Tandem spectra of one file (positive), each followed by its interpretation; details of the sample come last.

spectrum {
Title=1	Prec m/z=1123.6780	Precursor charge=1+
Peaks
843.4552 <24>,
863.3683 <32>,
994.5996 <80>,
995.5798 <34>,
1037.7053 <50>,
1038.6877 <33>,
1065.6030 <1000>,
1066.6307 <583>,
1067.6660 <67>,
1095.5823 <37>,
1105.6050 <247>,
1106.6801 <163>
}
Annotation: [M+Na]+ of C60H92N8O11; a weak lead is Aureobasidin A, CCC(C)C1NC(=O)C2CCCN2C(=O)C(Cc2ccccc2)N(C)C(=O)C(Cc2ccccc2)NC(=O)C(C(C)C)N(C)C(=O)C(C(C)CC)OC(=O)C(C(C)(C)O)N(C)C(=O)C(CC(C)C)NC(=O)C(C(C)C)N(C)C1=O or something close to it. This scan alone may not settle the call. RT 56.7 min. Collision energy 35.
Annotated peaks: 1065.6030 C56H82N8NaO11+
Ranked candidates for C60H92N8O11 [M+Na]+: 0.68 Aureobasidin A, CCC(C)C1NC(=O)C2CCCN2C(=O)C(Cc2ccccc2)N(C)C(=O)C(Cc2ccccc2)NC(=O)C(C(C)C)N(C)C(=O)C(C(C)CC)OC(=O)C(C(C)(C)O)N(C)C(=O)C(CC(C)C)NC(=O)C(C(C)C)N(C)C1=O; 0.32 something else

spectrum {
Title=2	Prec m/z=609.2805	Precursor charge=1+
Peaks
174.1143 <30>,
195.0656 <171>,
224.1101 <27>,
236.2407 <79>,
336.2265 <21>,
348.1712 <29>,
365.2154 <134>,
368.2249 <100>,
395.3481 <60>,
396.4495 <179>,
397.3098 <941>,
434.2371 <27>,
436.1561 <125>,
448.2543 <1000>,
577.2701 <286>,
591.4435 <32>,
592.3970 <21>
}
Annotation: Tentative composition C33H41N2O9+. This scan alone may not settle the call. RT 56.7 min. Collision energy 35.

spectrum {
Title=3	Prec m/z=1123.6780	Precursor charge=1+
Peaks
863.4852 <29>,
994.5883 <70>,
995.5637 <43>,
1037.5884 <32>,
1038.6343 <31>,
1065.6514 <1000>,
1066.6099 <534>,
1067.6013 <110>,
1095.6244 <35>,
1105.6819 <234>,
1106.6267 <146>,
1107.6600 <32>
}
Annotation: Tentative composition C60H92N8NaO11+. This scan alone may not settle the call. RT 56.7 min. Collision energy 35.

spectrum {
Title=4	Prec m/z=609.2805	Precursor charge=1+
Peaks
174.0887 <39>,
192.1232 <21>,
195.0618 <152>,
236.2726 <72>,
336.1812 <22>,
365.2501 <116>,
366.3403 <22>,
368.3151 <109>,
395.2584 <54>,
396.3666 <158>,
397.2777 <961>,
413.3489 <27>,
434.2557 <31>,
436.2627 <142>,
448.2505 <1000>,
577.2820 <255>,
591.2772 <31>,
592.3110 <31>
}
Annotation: [M+H]+ of C33H40N2O9; a weak lead is Reserpine, COC(=O)C1C2CC3c4[nH]c5cc(OC)ccc5c4CCN3CC2CC(OC(=O)c2cc(OC)c(OC)c(OC)c2)C1OC or something close to it. RT 56.7 min. Collision energy 35.
Annotated peaks: 195.0618 C5H11N2O6+; 395.2584 C26H35O3+; 436.2627 C31H34NO+
Ranked candidates for C33H40N2O9 [M+H]+: 0.32 Reserpine, COC(=O)C1C2CC3c4[nH]c5cc(OC)ccc5c4CCN3CC2CC(OC(=O)c2cc(OC)c(OC)c(OC)c2)C1OC; 0.08 Methoserpidine, COC(=O)C1C2CC3c4[nH]c5ccc(OC)cc5c4CCN3CC2CC(OC(=O)c2cc(OC)c(OC)c(OC)c2)C1OC; 0.60 something else

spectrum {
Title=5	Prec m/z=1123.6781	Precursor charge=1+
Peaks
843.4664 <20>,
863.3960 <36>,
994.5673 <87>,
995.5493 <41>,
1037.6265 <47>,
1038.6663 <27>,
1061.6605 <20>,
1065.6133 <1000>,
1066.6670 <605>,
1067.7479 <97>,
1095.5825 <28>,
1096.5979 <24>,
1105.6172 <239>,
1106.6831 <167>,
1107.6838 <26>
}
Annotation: [M+Na]+ of C60H92N8O11; a weak lead is Aureobasidin A, CCC(C)C1NC(=O)C2CCCN2C(=O)C(Cc2ccccc2)N(C)C(=O)C(Cc2ccccc2)NC(=O)C(C(C)C)N(C)C(=O)C(C(C)CC)OC(=O)C(C(C)(C)O)N(C)C(=O)C(CC(C)C)NC(=O)C(C(C)C)N(C)C1=O or something close to it. This scan alone may not settle the call. RT 56.7 min. Collision energy 35.
Ranked candidates for C60H92N8O11 [M+Na]+: 0.14 Aureobasidin A, CCC(C)C1NC(=O)C2CCCN2C(=O)C(Cc2ccccc2)N(C)C(=O)C(Cc2ccccc2)NC(=O)C(C(C)C)N(C)C(=O)C(C(C)CC)OC(=O)C(C(C)(C)O)N(C)C(=O)C(CC(C)C)NC(=O)C(C(C)C)N(C)C1=O; 0.86 something else

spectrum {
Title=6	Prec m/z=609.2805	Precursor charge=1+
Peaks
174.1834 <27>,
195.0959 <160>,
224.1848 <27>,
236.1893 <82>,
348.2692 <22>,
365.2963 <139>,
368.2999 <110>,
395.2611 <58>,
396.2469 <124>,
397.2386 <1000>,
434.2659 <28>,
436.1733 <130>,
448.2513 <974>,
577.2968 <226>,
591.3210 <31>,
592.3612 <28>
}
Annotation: [M+H]+ of C33H40N2O9; best candidate, uncertain: Reserpine, COC(=O)C1C2CC3c4[nH]c5cc(OC)ccc5c4CCN3CC2CC(OC(=O)c2cc(OC)c(OC)c(OC)c2)C1OC. This scan alone may not settle the call. RT 56.7 min. Collision energy 35.
Annotated peaks: 195.0959 C6H15N2O5+; 365.2963 C25H37N2+; 397.2386 C25H33O4+; 436.1733 C25H26NO6+
Ranked candidates for C33H40N2O9 [M+H]+: 0.57 Reserpine, COC(=O)C1C2CC3c4[nH]c5cc(OC)ccc5c4CCN3CC2CC(OC(=O)c2cc(OC)c(OC)c(OC)c2)C1OC; 0.11 Methoserpidine, COC(=O)C1C2CC3c4[nH]c5ccc(OC)cc5c4CCN3CC2CC(OC(=O)c2cc(OC)c(OC)c(OC)c2)C1OC; 0.32 something else

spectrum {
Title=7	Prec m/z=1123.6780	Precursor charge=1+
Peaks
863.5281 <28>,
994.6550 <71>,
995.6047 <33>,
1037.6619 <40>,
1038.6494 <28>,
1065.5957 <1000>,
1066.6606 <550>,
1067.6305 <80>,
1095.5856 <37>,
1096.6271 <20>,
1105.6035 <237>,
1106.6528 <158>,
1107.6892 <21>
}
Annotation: [M+Na]+ of C60H92N8O11; a weak lead is Aureobasidin A, CCC(C)C1NC(=O)C2CCCN2C(=O)C(Cc2ccccc2)N(C)C(=O)C(Cc2ccccc2)NC(=O)C(C(C)C)N(C)C(=O)C(C(C)CC)OC(=O)C(C(C)(C)O)N(C)C(=O)C(CC(C)C)NC(=O)C(C(C)C)N(C)C1=O or something close to it. This scan alone may not settle the call. RT 56.7 min. Collision energy 35.
Annotated peaks: 1065.5957 C56H82N8NaO11+; 1106.6528 C60H89N7NaO11+
Ranked candidates for C60H92N8O11 [M+Na]+: 0.14 Aureobasidin A, CCC(C)C1NC(=O)C2CCCN2C(=O)C(Cc2ccccc2)N(C)C(=O)C(Cc2ccccc2)NC(=O)C(C(C)C)N(C)C(=O)C(C(C)CC)OC(=O)C(C(C)(C)O)N(C)C(=O)C(CC(C)C)NC(=O)C(C(C)C)N(C)C1=O; 0.86 something else

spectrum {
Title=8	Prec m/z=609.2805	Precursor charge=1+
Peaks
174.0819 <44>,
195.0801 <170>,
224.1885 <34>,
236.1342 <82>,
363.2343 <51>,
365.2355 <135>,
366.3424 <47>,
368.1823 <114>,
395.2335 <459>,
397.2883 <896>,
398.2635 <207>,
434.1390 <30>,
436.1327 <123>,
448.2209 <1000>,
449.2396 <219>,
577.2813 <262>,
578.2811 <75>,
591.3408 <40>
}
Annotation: [M+H]+ of C33H40N2O9; best candidate, uncertain: Reserpine, COC(=O)C1C2CC3c4[nH]c5cc(OC)ccc5c4CCN3CC2CC(OC(=O)c2cc(OC)c(OC)c(OC)c2)C1OC. This scan alone may not settle the call. RT 56.8 min. Collision energy 35.
Annotated peaks: 195.0801 C14H11O+
Ranked candidates for C33H40N2O9 [M+H]+: 0.51 Reserpine, COC(=O)C1C2CC3c4[nH]c5cc(OC)ccc5c4CCN3CC2CC(OC(=O)c2cc(OC)c(OC)c(OC)c2)C1OC; 0.24 Methoserpidine, COC(=O)C1C2CC3c4[nH]c5ccc(OC)cc5c4CCN3CC2CC(OC(=O)c2cc(OC)c(OC)c(OC)c2)C1OC; 0.25 something else

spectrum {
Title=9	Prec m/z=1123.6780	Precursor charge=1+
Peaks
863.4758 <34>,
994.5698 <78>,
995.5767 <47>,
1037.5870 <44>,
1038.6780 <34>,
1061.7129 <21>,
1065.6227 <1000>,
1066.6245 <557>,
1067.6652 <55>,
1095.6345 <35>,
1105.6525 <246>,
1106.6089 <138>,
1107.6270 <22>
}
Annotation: [M+Na]+ of C60H92N8O11; a weak lead is Aureobasidin A, CCC(C)C1NC(=O)C2CCCN2C(=O)C(Cc2ccccc2)N(C)C(=O)C(Cc2ccccc2)NC(=O)C(C(C)C)N(C)C(=O)C(C(C)CC)OC(=O)C(C(C)(C)O)N(C)C(=O)C(CC(C)C)NC(=O)C(C(C)C)N(C)C1=O or something close to it. This scan alone may not settle the call. RT 56.8 min. Collision energy 35.
Annotated peaks: 1037.5870 C56H82N6NaO11+; 1065.6227 C58H86N6NaO11+; 1066.6245 C57H85N7NaO11+
Ranked candidates for C60H92N8O11 [M+Na]+: 0.14 Aureobasidin A, CCC(C)C1NC(=O)C2CCCN2C(=O)C(Cc2ccccc2)N(C)C(=O)C(Cc2ccccc2)NC(=O)C(C(C)C)N(C)C(=O)C(C(C)CC)OC(=O)C(C(C)(C)O)N(C)C(=O)C(CC(C)C)NC(=O)C(C(C)C)N(C)C1=O; 0.86 something else

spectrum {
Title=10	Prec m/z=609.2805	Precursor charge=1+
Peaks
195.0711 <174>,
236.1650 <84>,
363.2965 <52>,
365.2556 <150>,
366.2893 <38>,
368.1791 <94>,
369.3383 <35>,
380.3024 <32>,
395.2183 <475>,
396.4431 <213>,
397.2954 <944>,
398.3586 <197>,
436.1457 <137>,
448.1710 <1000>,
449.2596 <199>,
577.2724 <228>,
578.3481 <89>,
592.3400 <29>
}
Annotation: Tentative composition C33H41N2O9+. This scan alone may not settle the call. RT 56.8 min. Collision energy 35.

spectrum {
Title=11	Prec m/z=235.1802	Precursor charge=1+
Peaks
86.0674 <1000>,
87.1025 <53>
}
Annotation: Tentative composition C14H23N2O+. Much of the strong signal is not assigned to this ion. RT 56.8 min. Collision energy 35.

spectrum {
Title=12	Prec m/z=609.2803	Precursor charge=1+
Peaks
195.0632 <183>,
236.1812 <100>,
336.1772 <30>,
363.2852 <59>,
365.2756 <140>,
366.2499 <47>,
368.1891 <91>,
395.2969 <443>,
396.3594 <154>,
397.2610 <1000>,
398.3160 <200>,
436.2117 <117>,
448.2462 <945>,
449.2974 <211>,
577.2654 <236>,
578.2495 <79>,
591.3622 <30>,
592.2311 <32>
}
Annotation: [M+H]+ of C33H40N2O9; probably Reserpine, COC(=O)C1C2CC3c4[nH]c5cc(OC)ccc5c4CCN3CC2CC(OC(=O)c2cc(OC)c(OC)c(OC)c2)C1OC or a near isomer. This scan alone may not settle the call. RT 56.8 min. Collision energy 35.
Annotated peaks: 436.2117 C26H30NO5+; 448.2462 C28H34NO4+
Ranked candidates for C33H40N2O9 [M+H]+: 0.40 Reserpine, COC(=O)C1C2CC3c4[nH]c5cc(OC)ccc5c4CCN3CC2CC(OC(=O)c2cc(OC)c(OC)c(OC)c2)C1OC; 0.13 Methoserpidine, COC(=O)C1C2CC3c4[nH]c5ccc(OC)cc5c4CCN3CC2CC(OC(=O)c2cc(OC)c(OC)c(OC)c2)C1OC; 0.04 COC(=O)C1=C(OC)C(OC(=O)c2cc(OC)c(OC)c(OC)c2)CC2CN3CCC4c5ccc(OC)cc5NC4C3CC12; 0.43 something else

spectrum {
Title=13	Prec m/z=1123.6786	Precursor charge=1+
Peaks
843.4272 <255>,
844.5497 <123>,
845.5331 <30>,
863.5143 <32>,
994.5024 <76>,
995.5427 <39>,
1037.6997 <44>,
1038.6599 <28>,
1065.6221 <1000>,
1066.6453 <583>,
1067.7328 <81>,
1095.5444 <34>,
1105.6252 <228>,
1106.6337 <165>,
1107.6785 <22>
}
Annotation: [M+Na]+ of C60H92N8O11; a weak lead is Aureobasidin A, CCC(C)C1NC(=O)C2CCCN2C(=O)C(Cc2ccccc2)N(C)C(=O)C(Cc2ccccc2)NC(=O)C(C(C)C)N(C)C(=O)C(C(C)CC)OC(=O)C(C(C)(C)O)N(C)C(=O)C(CC(C)C)NC(=O)C(C(C)C)N(C)C1=O or something close to it. This scan alone may not settle the call. RT 56.9 min. Collision energy 35.
Annotated peaks: 1065.6221 C58H86N6NaO11+; 1066.6453 C59H89N5NaO11+
Ranked candidates for C60H92N8O11 [M+Na]+: 0.14 Aureobasidin A, CCC(C)C1NC(=O)C2CCCN2C(=O)C(Cc2ccccc2)N(C)C(=O)C(Cc2ccccc2)NC(=O)C(C(C)C)N(C)C(=O)C(C(C)CC)OC(=O)C(C(C)(C)O)N(C)C(=O)C(CC(C)C)NC(=O)C(C(C)C)N(C)C1=O; 0.86 something else

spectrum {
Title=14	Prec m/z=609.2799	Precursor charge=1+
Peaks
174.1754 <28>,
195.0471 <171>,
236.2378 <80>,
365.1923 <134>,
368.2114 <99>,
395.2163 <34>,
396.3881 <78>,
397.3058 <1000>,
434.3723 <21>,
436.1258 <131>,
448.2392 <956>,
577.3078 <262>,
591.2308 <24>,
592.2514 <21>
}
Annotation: Ion formula C33H41N2O9+; adduct and structure open. This scan alone may not settle the call. RT 56.9 min. Collision energy 35.

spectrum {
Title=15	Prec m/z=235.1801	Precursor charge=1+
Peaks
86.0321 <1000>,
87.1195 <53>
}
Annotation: Tentative composition C14H23N2O+. Much of the strong signal is not assigned to this ion. RT 56.9 min. Collision energy 35.

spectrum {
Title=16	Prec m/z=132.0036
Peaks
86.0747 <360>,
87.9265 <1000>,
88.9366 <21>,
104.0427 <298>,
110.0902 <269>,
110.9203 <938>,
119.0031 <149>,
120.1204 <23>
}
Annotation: Reads as inorganic or metal-containing ion. This scan alone may not settle the call. RT 56.9 min. Collision energy 35.

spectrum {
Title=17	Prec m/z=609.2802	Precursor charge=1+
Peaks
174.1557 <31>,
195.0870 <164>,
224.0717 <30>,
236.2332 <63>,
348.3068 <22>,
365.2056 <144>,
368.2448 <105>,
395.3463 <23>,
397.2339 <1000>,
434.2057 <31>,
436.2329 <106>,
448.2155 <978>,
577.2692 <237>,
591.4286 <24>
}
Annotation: [M+H]+ of C33H40N2O9; best candidate, uncertain: Reserpine, COC(=O)C1C2CC3c4[nH]c5cc(OC)ccc5c4CCN3CC2CC(OC(=O)c2cc(OC)c(OC)c(OC)c2)C1OC. This scan alone may not settle the call. RT 56.9 min. Collision energy 35.
Annotated peaks: 195.0870 C7H15O6+; 365.2056 C19H29N2O5+; 368.2448 C20H34NO5+; 436.2329 C23H34NO7+
Ranked candidates for C33H40N2O9 [M+H]+: 0.56 Reserpine, COC(=O)C1C2CC3c4[nH]c5cc(OC)ccc5c4CCN3CC2CC(OC(=O)c2cc(OC)c(OC)c(OC)c2)C1OC; 0.11 Methoserpidine, COC(=O)C1C2CC3c4[nH]c5ccc(OC)cc5c4CCN3CC2CC(OC(=O)c2cc(OC)c(OC)c(OC)c2)C1OC; 0.33 something else

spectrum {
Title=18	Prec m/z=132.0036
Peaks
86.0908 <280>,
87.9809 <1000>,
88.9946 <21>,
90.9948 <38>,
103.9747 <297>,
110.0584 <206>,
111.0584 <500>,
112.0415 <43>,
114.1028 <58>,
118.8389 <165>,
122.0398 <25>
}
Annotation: Reads as inorganic or metal-containing ion. RT 56.9 min. Collision energy 35.

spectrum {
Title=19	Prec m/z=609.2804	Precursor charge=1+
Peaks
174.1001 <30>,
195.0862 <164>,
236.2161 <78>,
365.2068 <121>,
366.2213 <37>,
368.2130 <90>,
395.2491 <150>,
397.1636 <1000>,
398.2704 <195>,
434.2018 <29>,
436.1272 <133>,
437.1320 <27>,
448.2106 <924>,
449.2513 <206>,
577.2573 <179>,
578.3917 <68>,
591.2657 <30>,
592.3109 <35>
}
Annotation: [M+H]+ of C33H40N2O9; best candidate, uncertain: Reserpine, COC(=O)C1C2CC3c4[nH]c5cc(OC)ccc5c4CCN3CC2CC(OC(=O)c2cc(OC)c(OC)c(OC)c2)C1OC. This scan alone may not settle the call. RT 56.9 min. Collision energy 35.
Annotated peaks: 195.0862 C7H15O6+; 365.2068 C19H29N2O5+; 395.2491 C28H31N2+; 398.2704 C25H36NO3+; 448.2106 C27H30NO5+; 577.2573 C32H37N2O8+
Ranked candidates for C33H40N2O9 [M+H]+: 0.52 Reserpine, COC(=O)C1C2CC3c4[nH]c5cc(OC)ccc5c4CCN3CC2CC(OC(=O)c2cc(OC)c(OC)c(OC)c2)C1OC; 0.21 Methoserpidine, COC(=O)C1C2CC3c4[nH]c5ccc(OC)cc5c4CCN3CC2CC(OC(=O)c2cc(OC)c(OC)c(OC)c2)C1OC; 0.27 something else

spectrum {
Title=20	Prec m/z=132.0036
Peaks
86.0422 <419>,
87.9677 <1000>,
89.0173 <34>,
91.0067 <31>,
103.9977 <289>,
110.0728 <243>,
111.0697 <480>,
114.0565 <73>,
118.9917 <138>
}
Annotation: Reads as inorganic or metal-containing ion. This scan alone may not settle the call. RT 57.0 min. Collision energy 35.

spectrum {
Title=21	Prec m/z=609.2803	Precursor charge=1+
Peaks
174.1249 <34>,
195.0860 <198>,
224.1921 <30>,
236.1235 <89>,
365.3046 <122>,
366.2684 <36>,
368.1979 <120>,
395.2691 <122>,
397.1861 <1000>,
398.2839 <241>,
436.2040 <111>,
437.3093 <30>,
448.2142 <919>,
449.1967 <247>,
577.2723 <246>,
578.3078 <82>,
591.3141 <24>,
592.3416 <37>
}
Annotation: [M+H]+ of C33H40N2O9; best candidate, uncertain: Reserpine, COC(=O)C1C2CC3c4[nH]c5cc(OC)ccc5c4CCN3CC2CC(OC(=O)c2cc(OC)c(OC)c(OC)c2)C1OC. This scan alone may not settle the call. RT 57.0 min. Collision energy 35.
Annotated peaks: 195.0860 C7H15O6+; 395.2691 C25H35N2O2+; 397.1861 C20H29O8+; 398.2839 C29H36N+; 448.2142 C27H30NO5+; 449.1967 C27H29O6+
Ranked candidates for C33H40N2O9 [M+H]+: 0.51 Reserpine, COC(=O)C1C2CC3c4[nH]c5cc(OC)ccc5c4CCN3CC2CC(OC(=O)c2cc(OC)c(OC)c(OC)c2)C1OC; 0.11 Methoserpidine, COC(=O)C1C2CC3c4[nH]c5ccc(OC)cc5c4CCN3CC2CC(OC(=O)c2cc(OC)c(OC)c(OC)c2)C1OC; 0.38 something else

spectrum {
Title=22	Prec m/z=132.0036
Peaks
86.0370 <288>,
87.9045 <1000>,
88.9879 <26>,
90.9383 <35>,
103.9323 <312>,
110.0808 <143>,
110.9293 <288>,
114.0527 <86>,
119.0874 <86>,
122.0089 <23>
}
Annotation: Reads as inorganic or metal-containing ion. This scan alone may not settle the call. RT 57.0 min. Collision energy 35.

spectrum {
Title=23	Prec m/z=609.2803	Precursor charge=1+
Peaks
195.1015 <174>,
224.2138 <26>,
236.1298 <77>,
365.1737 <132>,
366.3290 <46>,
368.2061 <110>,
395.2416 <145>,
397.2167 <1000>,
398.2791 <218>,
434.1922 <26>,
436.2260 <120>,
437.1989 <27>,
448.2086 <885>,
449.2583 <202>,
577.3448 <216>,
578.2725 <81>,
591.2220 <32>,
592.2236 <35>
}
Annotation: [M+H]+ of C33H40N2O9; best candidate, uncertain: Reserpine, COC(=O)C1C2CC3c4[nH]c5cc(OC)ccc5c4CCN3CC2CC(OC(=O)c2cc(OC)c(OC)c(OC)c2)C1OC. Likely class: Corynanthean-type alkaloids. RT 57.0 min. Collision energy 35.
Annotated peaks: 195.1015 C11H15O3+; 236.1298 C13H18NO3+; 368.2061 C19H30NO6+; 436.2260 C30H30NO2+; 449.2583 C31H33N2O+
Ranked candidates for C33H40N2O9 [M+H]+: 0.56 Reserpine, COC(=O)C1C2CC3c4[nH]c5cc(OC)ccc5c4CCN3CC2CC(OC(=O)c2cc(OC)c(OC)c(OC)c2)C1OC; 0.26 Methoserpidine, COC(=O)C1C2CC3c4[nH]c5ccc(OC)cc5c4CCN3CC2CC(OC(=O)c2cc(OC)c(OC)c(OC)c2)C1OC; 0.18 something else

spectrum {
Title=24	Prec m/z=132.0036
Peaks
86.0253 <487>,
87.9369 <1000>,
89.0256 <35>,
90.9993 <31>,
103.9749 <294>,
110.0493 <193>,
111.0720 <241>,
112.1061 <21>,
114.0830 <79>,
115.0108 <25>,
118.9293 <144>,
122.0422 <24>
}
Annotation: Reads as inorganic or metal-containing ion. This scan alone may not settle the call. RT 57.0 min. Collision energy 35.

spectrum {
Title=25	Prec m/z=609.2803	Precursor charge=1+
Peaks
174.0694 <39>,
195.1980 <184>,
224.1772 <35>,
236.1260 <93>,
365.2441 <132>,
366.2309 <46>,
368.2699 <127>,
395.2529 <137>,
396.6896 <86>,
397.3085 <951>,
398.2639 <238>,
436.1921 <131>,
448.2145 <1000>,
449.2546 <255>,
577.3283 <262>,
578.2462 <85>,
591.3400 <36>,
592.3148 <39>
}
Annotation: [M+H]+ of C33H40N2O9; best candidate, uncertain: Reserpine, COC(=O)C1C2CC3c4[nH]c5cc(OC)ccc5c4CCN3CC2CC(OC(=O)c2cc(OC)c(OC)c(OC)c2)C1OC. This scan alone may not settle the call. RT 57.0 min. Collision energy 35.
Annotated peaks: 395.2529 C21H35N2O5+
Ranked candidates for C33H40N2O9 [M+H]+: 0.52 Reserpine, COC(=O)C1C2CC3c4[nH]c5cc(OC)ccc5c4CCN3CC2CC(OC(=O)c2cc(OC)c(OC)c(OC)c2)C1OC; 0.21 Methoserpidine, COC(=O)C1C2CC3c4[nH]c5ccc(OC)cc5c4CCN3CC2CC(OC(=O)c2cc(OC)c(OC)c(OC)c2)C1OC; 0.27 something else

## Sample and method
Organism listed for the study: Cucurbita maxima
Mass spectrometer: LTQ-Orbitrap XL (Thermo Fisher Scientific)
Sample metadata: tissue: fruit; treatment: raw; organism: Cucurbita maxima; isolate: KDRI2022_SE67_CM0001
Project: LC-MS analysis of boiled squash
